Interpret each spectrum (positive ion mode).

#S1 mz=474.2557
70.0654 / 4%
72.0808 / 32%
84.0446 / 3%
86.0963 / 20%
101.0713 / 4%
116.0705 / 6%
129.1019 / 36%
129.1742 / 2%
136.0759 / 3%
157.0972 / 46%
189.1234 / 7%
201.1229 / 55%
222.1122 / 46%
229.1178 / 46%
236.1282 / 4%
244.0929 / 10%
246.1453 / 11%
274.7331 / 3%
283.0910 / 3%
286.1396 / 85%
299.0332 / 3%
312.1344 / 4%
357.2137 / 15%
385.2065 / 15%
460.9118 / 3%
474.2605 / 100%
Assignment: Formula candidates: C20H36N5O8+, score 0.33. Low-mass fragments fit 157.0972 C7H13N2O2+, 129.1019 C6H13N2O+, 116.0705 C5H10NO2+, 86.0963 C5H12N+, 72.0808 C4H10N+, 70.0654 C4H8N+. Commonly read as 86.0963 (leucine or isoleucine immonium), though other structures fit. tR 521 s.

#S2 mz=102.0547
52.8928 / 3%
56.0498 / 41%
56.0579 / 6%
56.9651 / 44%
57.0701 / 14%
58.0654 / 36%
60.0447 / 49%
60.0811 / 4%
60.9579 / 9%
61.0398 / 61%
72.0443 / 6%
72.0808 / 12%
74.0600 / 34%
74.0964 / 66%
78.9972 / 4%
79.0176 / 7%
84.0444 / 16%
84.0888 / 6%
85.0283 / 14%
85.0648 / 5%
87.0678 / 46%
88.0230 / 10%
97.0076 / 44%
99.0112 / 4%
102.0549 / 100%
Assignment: The ion is C4H8NO2+. tR 523 s.

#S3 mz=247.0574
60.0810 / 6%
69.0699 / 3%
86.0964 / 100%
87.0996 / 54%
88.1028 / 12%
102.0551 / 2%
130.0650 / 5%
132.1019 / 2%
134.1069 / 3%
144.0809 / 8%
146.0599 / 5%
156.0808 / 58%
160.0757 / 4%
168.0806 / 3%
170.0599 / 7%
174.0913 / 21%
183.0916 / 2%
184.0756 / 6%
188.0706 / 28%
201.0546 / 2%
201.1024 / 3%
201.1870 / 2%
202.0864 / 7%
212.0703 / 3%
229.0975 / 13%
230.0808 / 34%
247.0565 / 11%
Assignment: Low-mass fragments fit 86.0964 C5H12N+, 60.0810 C3H10N+. tR 524 s.

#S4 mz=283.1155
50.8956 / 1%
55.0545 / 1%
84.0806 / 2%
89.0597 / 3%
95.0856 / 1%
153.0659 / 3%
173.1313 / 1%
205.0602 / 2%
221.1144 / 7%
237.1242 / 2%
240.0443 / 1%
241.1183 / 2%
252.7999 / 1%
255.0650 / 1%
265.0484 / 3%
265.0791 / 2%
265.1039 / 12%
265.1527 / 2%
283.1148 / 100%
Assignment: Formula candidates: C10H15N6O4+, score 0.33. Low-mass fragments fit 153.0659 C7H9N2O2+, 95.0856 C7H11+, 89.0597 C4H9O2+, 84.0806 C5H10N+, 55.0545 C4H7+. Commonly read as 89.0597 (polyethylene glycol unit), though other structures fit. tR 525 s.

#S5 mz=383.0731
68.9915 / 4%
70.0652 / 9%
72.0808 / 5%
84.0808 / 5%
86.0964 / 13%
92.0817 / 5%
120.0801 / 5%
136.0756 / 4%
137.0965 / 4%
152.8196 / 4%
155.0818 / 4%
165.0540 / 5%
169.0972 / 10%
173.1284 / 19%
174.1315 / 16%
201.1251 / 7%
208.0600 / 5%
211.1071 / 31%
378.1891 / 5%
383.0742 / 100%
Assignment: Low-mass fragments fit 173.1284 C8H17N2O2+, 169.0972 C8H13N2O2+, 155.0818 C7H11N2O2+, 137.0965 C9H13O+, 136.0756 C8H10NO+, 86.0964 C5H12N+, 84.0808 C5H10N+, 72.0808 C4H10N+, 70.0652 C4H8N+. Commonly read as 86.0964 (leucine or isoleucine immonium), 84.0808 (lysine or pipecolate immonium), 70.0652 (proline immonium), though other structures fit. tR 528 s.

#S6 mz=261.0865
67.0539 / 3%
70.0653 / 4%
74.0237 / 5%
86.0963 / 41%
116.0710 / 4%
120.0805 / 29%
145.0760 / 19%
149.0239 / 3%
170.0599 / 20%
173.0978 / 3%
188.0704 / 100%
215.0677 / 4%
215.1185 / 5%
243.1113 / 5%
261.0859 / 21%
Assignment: Tentatively O=C(O)C1Cc2c([nH]c3ccccc23)C(C(=O)O)N1 (C13H12N2O4, [M+H]+). tR 529 s.
Peak formulas, by exact mass: 261.0859 precursor; 188.0704 C11H10NO2+ loss of C2H3NO2; 170.0599 C11H8NO+ loss of C2H5NO3; 145.0760 C9H9N2+; 120.0805 C8H10N+; 74.0237 C2H4NO2+
Chance of each structure for C13H12N2O4 [M+H]+: 0.68 O=C(O)C1Cc2c([nH]c3ccccc23)C(C(=O)O)N1; 0.32 something else

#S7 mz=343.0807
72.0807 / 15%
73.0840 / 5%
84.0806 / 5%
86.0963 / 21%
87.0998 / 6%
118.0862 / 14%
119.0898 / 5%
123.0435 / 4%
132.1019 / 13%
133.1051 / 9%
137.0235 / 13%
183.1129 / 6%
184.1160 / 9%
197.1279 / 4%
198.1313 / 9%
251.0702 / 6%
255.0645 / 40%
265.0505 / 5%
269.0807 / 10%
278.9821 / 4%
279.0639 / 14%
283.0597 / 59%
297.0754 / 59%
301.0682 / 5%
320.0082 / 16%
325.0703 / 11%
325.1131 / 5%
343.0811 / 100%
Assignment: Losses from the precursor: H2O to 325.0703, CH2O2 to 297.0754, C2H4O2 to 283.0597, CH2O2 + H2O to 279.0639. Low-mass fragments fit 132.1019 C6H14NO2+, 118.0862 C5H12NO2+, 86.0963 C5H12N+, 84.0806 C5H10N+, 72.0807 C4H10N+. Commonly read as 86.0963 (leucine or isoleucine immonium), though other structures fit. tR 531 s.

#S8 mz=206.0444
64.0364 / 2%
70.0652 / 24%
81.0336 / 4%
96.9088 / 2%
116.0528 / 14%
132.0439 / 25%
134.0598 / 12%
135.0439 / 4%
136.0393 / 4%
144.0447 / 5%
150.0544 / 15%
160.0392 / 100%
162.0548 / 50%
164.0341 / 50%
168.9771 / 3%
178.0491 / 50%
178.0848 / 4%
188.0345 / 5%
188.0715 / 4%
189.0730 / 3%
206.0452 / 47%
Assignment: C10H8NO4+; most likely C10H7NO4 as [M+H]+. No structure assigned. tR 534 s.
Peak formulas, by exact mass: 206.0452 precursor; 188.0345 C10H6NO3+ loss of H2O; 178.0491 C9H8NO3+ loss of CO; 164.0341 C8H6NO3+ loss of C2H2O; 162.0548 C9H8NO2+ loss of CO2; 160.0392 C9H6NO2+ loss of CH2O2; 150.0544 C8H8NO2+ loss of C2O2; 144.0447 C9H6NO+ loss of CH2O3; 135.0439 C8H7O2+ loss of C2HNO2; 134.0598 C8H8NO+ loss of C2O3; 132.0439 C8H6NO+ loss of C2H2O3

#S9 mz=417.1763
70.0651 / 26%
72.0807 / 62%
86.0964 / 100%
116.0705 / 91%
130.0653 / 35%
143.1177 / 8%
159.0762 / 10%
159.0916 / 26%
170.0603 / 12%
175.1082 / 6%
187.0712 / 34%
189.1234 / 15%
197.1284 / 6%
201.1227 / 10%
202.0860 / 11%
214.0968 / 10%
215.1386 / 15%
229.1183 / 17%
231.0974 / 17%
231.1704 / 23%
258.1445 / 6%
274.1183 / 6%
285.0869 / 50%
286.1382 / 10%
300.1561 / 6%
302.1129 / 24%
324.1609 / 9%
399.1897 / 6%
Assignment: [M+H]+ of C20H24N4O6; probably NC(Cc1c[nH]c2ccccc12)C(=O)NC(CC(=O)O)C(=O)N1CCCC1C(=O)O or a near isomer. Likely class: Carboxylic acids and derivatives. tR 534 s.
Peak formulas, by exact mass: 302.1129 C15H16N3O4+; 285.0869 C15H13N2O4+; 274.1183 C14H16N3O3+; 258.1445 C11H20N3O4+; 231.0974 C9H15N2O5+; 229.1183 C10H17N2O4+; 215.1386 C10H19N2O3+; 214.0968 C12H12N3O+; 202.0860 C12H12NO2+; 201.1227 C9H17N2O3+; 197.1284 C10H17N2O2+; 189.1234 C8H17N2O3+; 187.0712 C7H11N2O4+; 175.1082 C7H15N2O3+; 170.0603 C11H8NO+; 159.0916 C10H11N2+; 159.0762 C6H11N2O3+; 143.1177 C7H15N2O+; 130.0653 C9H8N+; 116.0705 C5H10NO2+; 86.0964 C5H12N+; 72.0807 C4H10N+; 70.0651 C4H8N+
Chance of each structure for C20H24N4O6 [M+H]+: 0.82 NC(Cc1c[nH]c2ccccc12)C(=O)NC(CC(=O)O)C(=O)N1CCCC1C(=O)O; 0.18 something else

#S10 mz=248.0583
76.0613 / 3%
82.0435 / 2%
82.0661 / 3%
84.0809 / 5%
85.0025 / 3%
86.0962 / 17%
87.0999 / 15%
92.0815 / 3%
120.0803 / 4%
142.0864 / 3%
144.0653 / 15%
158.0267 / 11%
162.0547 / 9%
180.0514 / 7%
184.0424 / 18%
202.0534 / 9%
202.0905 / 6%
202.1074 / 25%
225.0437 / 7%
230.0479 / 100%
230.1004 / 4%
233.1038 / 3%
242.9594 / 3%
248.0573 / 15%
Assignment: Best ion formula, uncertain: C9H14NO5S+. tR 536 s.
Peak formulas, by exact mass: 248.0573 precursor; 230.0479 C9H12NO4S+ loss of H2O; 202.0534 C8H12NO3S+ loss of CH2O2; 184.0424 C8H10NO2S+ loss of CH2O2 + H2O; 162.0547 C9H8NO2+ loss of H6O3S; 158.0267 C6H8NO2S+ loss of C3H6O3; 144.0653 C6H10NO3+; 86.0962 C5H12N+; 84.0809 C5H10N+

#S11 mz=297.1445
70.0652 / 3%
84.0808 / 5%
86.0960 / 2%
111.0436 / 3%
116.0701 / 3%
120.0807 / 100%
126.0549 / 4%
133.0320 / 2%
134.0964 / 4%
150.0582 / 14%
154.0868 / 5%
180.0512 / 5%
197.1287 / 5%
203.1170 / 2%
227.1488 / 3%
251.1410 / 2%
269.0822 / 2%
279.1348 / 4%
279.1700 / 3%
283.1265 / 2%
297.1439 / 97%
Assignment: Best ion formula, uncertain: C14H21N2O5+. tR 539 s.
Peak formulas, by exact mass: 297.1439 precursor; 279.1348 C14H19N2O4+ loss of H2O; 197.1287 C10H17N2O2+; 154.0868 C8H12NO2+; 134.0964 C9H12N+; 126.0549 C6H8NO2+; 120.0807 C8H10N+; 84.0808 C5H10N+

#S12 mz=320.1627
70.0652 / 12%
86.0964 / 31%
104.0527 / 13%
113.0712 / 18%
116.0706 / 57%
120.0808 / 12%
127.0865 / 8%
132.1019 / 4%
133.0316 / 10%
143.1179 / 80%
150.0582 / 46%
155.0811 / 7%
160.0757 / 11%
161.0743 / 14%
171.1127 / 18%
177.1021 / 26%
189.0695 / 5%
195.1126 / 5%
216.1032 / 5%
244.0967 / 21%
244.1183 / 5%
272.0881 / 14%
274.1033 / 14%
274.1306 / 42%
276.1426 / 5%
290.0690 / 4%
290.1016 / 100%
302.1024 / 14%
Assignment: C13H26N3O4S+; most likely C13H25N3O4S as [M+H]+. No structure assigned. A better scan would help confirm this. tR 540 s.
Peak formulas, by exact mass: 195.1126 C10H15N2O2+; 189.0695 C7H13N2O2S+; 177.1021 C10H13N2O+; 171.1127 C8H15N2O2+; 161.0743 C6H13N2OS+; 160.0757 C10H10NO+; 155.0811 C7H11N2O2+; 150.0582 C5H12NO2S+; 143.1179 C7H15N2O+; 133.0316 C5H9O2S+; 132.1019 C6H14NO2+; 127.0865 C6H11N2O+; 120.0808 C8H10N+; 116.0706 C5H10NO2+; 113.0712 C5H9N2O+; 104.0527 C4H10NS+; 86.0964 C5H12N+; 70.0652 C4H8N+
Chance of each structure for C13H25N3O4S [M+H]+: 0.15 Gly-Ile-Met, CCC(C)C(NC(=O)CN)C(=O)NC(CCSC)C(=O)O; 0.85 something else

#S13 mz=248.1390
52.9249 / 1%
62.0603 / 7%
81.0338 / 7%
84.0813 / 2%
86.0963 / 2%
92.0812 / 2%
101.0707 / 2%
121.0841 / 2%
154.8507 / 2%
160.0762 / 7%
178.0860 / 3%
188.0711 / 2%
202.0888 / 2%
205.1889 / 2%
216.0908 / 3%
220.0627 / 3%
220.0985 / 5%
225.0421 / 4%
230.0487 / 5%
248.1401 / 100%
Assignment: Best ion formula, uncertain: C13H18N3O2+. tR 545 s.
Peak formulas, by exact mass: 248.1401 precursor; 188.0711 C11H10NO2+ loss of C2H8N2; 178.0860 C10H12NO2+ loss of C3H6N2; 160.0762 C10H10NO+ loss of C3H8N2O; 101.0707 C4H9N2O+; 86.0963 C5H12N+; 84.0813 C5H10N+; 81.0338 C5H5O+; 62.0603 C2H8NO+

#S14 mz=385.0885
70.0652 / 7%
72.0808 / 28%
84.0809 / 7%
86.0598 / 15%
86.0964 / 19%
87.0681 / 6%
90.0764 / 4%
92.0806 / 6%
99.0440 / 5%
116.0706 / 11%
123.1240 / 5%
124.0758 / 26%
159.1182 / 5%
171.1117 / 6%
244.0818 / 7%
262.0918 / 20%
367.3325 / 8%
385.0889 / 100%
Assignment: Formula candidates: C15H17N2O10+, score 0.10. Low-mass fragments fit 124.0758 C7H10NO+, 116.0706 C5H10NO2+, 99.0440 C5H7O2+, 86.0964 C5H12N+, 86.0598 C4H8NO+, 84.0809 C5H10N+, 72.0808 C4H10N+, 70.0652 C4H8N+. Commonly read as 86.0964 (leucine or isoleucine immonium), 84.0809 (lysine or pipecolate immonium), 70.0652 (proline immonium), though other structures fit. tR 547 s.

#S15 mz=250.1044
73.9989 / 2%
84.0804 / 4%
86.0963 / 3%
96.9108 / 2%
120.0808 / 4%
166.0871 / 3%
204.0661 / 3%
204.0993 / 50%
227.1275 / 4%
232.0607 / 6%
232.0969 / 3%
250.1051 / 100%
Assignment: C11H17NNaO4+; most likely C11H17NO4 as [M+Na]+. No structure assigned. Likely class: Carboxylic acids and derivatives. Another ion of the same compound would help confirm this. tR 548 s.
Peak formulas, by exact mass: 250.1051 precursor; 204.0993 C10H15NNaO2+ loss of CH2O2; 166.0871 C9H12NO2+ loss of C2H5NaO2; 120.0808 C8H10N+; 86.0963 C5H12N+; 84.0804 C5H10N+

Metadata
Species: Homo sapiens
Sample metadata: treatment: omnivore diet; material: stool; extract: wet; method: LC-MS/MS positive, data-dependent MS2 setting IE1
Project: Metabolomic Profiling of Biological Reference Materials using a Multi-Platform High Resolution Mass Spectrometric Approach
Tags: Metabolomics, Biofluid
